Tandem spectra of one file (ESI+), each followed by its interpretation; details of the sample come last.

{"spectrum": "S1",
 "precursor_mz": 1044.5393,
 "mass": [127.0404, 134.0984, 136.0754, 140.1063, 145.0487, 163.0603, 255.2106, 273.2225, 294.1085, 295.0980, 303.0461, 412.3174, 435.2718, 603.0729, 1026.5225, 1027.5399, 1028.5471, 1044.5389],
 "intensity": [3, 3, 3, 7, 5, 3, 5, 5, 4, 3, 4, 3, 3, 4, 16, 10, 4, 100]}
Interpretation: Precursor loses H2O to 1026.5225. Low-mass fragments fit 136.0754 C8H10NO+. Commonly read as 136.0754 (tyrosine immonium), though other structures fit. No confident formula. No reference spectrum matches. Eluted at 2.8 min.

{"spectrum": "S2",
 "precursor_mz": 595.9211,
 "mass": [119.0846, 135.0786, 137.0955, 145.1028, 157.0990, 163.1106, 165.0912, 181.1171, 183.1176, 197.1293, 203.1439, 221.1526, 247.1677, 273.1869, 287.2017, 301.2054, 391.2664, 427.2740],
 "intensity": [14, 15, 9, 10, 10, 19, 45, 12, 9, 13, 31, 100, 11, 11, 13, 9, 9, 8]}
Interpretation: Low-mass fragments fit 165.0912 C10H13O2+, 137.0955 C9H13O+, 119.0846 C9H11+. No confident formula. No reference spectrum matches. Eluted at 13.3 min.

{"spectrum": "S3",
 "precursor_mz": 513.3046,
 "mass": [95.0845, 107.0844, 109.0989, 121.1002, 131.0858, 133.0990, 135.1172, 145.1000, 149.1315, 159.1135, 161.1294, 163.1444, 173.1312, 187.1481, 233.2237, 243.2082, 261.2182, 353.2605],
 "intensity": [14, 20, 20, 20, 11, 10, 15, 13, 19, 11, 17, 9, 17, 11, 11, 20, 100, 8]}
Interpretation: Low-mass fragments fit 173.1312 C13H17+, 149.1315 C11H17+, 145.1000 C11H13+, 121.1002 C9H13+, 95.0845 C7H11+. No confident formula. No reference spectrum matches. Eluted at 7.0 min.

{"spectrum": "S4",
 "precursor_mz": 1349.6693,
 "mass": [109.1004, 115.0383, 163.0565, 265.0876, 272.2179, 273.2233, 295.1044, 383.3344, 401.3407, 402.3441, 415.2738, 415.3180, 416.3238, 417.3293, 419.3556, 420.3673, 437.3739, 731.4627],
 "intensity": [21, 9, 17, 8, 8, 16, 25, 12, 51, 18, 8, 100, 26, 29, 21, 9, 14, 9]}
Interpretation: Low-mass fragments fit 115.0383 C5H7O3+, 109.1004 C8H13+. No confident formula. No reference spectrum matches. Eluted at 2.9 min.

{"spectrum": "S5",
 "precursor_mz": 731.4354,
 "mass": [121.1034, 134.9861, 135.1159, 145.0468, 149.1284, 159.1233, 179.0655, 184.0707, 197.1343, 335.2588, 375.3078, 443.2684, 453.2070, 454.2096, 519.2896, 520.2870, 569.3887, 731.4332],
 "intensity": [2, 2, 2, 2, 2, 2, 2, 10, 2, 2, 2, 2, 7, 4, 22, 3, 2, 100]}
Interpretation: Low-mass fragments fit 159.1233 C6H15N4O+, 149.1284 C6H17N2O2+, 135.1159 C10H15+. No confident formula. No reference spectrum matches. Eluted at 10.6 min.

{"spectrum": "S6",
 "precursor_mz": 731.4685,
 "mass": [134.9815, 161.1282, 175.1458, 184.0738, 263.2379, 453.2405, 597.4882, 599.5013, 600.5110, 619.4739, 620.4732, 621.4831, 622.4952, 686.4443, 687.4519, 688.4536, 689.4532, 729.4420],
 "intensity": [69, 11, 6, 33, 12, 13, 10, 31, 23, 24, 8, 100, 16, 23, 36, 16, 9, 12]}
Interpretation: Precursor loses CH3NO to 686.4443. Low-mass fragments fit 161.1282 C7H17N2O2+. No confident formula. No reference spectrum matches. Eluted at 15.2 min.

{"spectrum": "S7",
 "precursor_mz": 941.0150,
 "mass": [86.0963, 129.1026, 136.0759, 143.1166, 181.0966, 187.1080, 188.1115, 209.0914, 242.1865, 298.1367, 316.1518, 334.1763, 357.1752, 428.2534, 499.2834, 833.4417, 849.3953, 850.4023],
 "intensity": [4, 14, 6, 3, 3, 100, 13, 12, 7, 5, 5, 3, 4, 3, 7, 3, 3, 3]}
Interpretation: Low-mass fragments fit 136.0759 C8H10NO+, 129.1026 C6H13N2O+. No confident formula. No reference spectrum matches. Eluted at 5.4 min.

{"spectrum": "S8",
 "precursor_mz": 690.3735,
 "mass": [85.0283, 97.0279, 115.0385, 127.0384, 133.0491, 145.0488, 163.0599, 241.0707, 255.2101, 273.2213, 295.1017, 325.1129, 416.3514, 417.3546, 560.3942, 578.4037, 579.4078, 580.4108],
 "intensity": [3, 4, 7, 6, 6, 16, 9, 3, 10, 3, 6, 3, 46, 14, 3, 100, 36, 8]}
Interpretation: Low-mass fragments fit 127.0384 C6H7O3+, 115.0385 C5H7O3+. No confident formula. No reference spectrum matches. Eluted at 3.2 min.

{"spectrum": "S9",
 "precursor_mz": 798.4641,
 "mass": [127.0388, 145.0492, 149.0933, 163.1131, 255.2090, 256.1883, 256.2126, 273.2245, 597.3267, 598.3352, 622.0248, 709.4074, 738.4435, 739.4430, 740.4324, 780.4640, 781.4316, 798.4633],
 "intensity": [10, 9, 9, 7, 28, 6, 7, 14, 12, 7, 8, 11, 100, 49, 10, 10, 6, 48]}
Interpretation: Low-mass fragments fit 145.0492 C6H9O4+, 127.0388 C6H7O3+. No confident formula. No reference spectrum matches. Eluted at 3.3 min.

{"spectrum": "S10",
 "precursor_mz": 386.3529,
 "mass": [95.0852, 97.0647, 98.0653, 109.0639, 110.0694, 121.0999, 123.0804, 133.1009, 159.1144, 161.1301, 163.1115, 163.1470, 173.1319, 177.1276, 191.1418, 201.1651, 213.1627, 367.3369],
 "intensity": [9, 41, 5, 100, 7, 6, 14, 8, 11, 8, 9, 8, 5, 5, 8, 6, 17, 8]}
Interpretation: Low-mass fragments fit 163.1470 C12H19+, 163.1115 C11H15O+, 123.0804 C8H11O+, 97.0647 C6H9O+, 95.0852 C7H11+. No confident formula. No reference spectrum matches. Eluted at 16.5 min.

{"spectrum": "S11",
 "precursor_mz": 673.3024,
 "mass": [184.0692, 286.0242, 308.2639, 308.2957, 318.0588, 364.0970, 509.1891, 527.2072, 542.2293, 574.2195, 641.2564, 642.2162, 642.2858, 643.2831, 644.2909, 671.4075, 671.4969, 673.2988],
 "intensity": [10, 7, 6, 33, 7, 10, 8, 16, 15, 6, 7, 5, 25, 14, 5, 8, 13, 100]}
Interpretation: Ion formula C38H42N4NaO6+; adduct and structure open. This ion alone may not settle the call. Eluted at 14.2 min.

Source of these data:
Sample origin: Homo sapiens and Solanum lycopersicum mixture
Acquired on: maXis
Serum percent: 0
Extract: 70/30 methanol/water, SPE Oasis HLB
Material: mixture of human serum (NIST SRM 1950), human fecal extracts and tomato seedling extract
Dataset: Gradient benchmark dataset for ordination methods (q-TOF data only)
